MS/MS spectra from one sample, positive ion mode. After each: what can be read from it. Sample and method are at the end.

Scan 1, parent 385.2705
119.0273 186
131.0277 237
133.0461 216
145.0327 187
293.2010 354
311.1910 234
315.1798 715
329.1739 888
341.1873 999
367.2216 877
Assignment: Best ion formula, uncertain: C25H37O3+. Some main peaks are unassigned, so the spectrum may be mixed. Observed at 23.7 min.

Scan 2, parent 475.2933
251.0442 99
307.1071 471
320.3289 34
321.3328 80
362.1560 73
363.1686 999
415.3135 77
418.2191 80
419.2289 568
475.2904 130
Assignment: C28H44O4P+; most likely C28H43O4P as [M+H]+. No structure assigned. A better scan would help confirm this. Confidence 0.83. Observed at 23.8 min.
Annotated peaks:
m/z 475.2904 C28H44O4P+ (precursor)
m/z 363.1686 C20H28O4P+
m/z 307.1071 C16H20O4P+
m/z 251.0442 C12H12O4P+
Possible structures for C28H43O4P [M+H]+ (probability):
34% bis(2,4-ditert-butylphenyl) hydrogen phosphate, CC(C)(C)c1ccc(OP(=O)(O)Oc2ccc(C(C)(C)C)cc2C(C)(C)C)c(C(C)(C)C)c1
4% bis(3,5-ditert-butyl-4-hydroxyphenyl)phosphinic acid, CC(C)(C)c1cc(P(=O)(O)c2cc(C(C)(C)C)c(O)c(C(C)(C)C)c2)cc(C(C)(C)C)c1O
3% CC(C)(C)c1cc(-c2cc(C(C)(C)C)cc(C(C)(C)C)c2OP(O)O)c(O)c(C(C)(C)C)c1
3% bis(3,5-ditert-butylphenyl) hydrogen phosphate, CC(C)(C)c1cc(OP(=O)(O)Oc2cc(C(C)(C)C)cc(C(C)(C)C)c2)cc(C(C)(C)C)c1
56% none of these

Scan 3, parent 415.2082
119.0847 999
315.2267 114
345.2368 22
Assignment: Best ion formula, uncertain: C24H31O6+. Confidence 0.67. Observed at 23.7 min.
Annotated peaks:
m/z 119.0847 C9H11+
Possible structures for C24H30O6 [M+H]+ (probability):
17% CCc1ccc(C2OC3COC(c4ccc(CC)cc4)OC3C(C(O)CO)O2)cc1
6% Dimethyldibenzylidene sorbitol, Cc1ccc(C2OC3COC(c4ccc(C)c(C)c4)OC3C(C(O)CO)O2)cc1C
77% none of these

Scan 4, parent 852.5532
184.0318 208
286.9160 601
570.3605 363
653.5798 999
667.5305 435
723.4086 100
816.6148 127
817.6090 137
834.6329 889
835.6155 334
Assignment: Best ion formula, uncertain: C43H83NO13P+. A better scan would help confirm this. Observed at 24.2 min.

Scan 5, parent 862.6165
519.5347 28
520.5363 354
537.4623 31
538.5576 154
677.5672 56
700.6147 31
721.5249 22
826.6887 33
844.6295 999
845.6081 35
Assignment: Best ion formula, uncertain: C46H88NO13+. A better scan would help confirm this. Some main peaks are unassigned, so the spectrum may be mixed. Observed at 23.6 min.

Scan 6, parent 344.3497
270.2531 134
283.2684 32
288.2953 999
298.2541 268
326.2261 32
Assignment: Best ion formula, uncertain: C21H46NO2+. A better scan would help confirm this. Some main peaks are unassigned, so the spectrum may be mixed. Observed at 24.0 min.

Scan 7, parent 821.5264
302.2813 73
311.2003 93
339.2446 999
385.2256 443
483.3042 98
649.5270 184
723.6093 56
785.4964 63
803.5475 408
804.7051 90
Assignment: Best ion formula, uncertain: C46H78O10P+. A better scan would help confirm this. Observed at 23.7 min.

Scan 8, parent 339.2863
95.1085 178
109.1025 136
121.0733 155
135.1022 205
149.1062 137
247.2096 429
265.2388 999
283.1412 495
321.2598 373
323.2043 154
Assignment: Composition C21H39O3+; not identified further. A better scan would help confirm this. Some main peaks are unassigned, so the spectrum may be mixed. Observed at 23.6 min.

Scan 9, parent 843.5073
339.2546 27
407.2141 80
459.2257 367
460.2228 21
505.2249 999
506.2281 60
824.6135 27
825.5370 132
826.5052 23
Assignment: Best ion formula, uncertain: C46H77NaO10P+. A better scan would help confirm this. Some main peaks are unassigned, so the spectrum may be mixed. Observed at 23.7 min.

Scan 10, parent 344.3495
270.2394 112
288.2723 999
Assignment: Best ion formula, uncertain: C21H46NO2+. Some main peaks are unassigned, so the spectrum may be mixed. Observed at 23.0 min.

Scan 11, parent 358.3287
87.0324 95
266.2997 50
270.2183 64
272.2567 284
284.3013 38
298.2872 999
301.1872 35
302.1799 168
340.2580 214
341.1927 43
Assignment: Best ion formula, uncertain: C21H44NO3+. A better scan would help confirm this. Observed at 23.3 min.

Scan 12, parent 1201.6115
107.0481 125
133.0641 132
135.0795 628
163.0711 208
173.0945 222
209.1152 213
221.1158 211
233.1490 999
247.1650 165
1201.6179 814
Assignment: Low-mass fragments fit 135.0795 C9H11O+, 107.0481 C7H7O+. Observed at 23.0 min.

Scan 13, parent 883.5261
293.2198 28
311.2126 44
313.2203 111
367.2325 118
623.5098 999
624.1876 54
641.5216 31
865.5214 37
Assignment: Tentatively the lipid PI 38:6 (C47H79O13P, [M+H]+). A better scan would help confirm this. Confidence 0.67. Observed at 24.0 min.
Annotated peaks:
m/z 623.5098 C38H72O4P+

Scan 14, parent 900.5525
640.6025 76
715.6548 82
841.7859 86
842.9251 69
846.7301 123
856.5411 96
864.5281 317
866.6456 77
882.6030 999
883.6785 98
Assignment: Best ion formula, uncertain: C47H83NO13P+. Another ion of the same compound would help confirm this. Observed at 23.9 min.

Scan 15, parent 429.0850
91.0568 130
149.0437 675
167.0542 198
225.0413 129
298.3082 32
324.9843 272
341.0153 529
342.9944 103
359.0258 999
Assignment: Likely siloxane background ion. Confidence 0.95. Observed at 23.1 min.

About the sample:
Source: Homo sapiens
Instrument: LTQ Orbitrap Velos
Preparation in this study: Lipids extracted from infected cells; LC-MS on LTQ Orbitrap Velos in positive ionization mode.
Sample: time: 60 h post-infection; dose: MOI 5; method: lipidomics, positive ionization, LTQ Orbitrap Velos; treatment: mock infection; material: cells; strain: 2B4
Dataset: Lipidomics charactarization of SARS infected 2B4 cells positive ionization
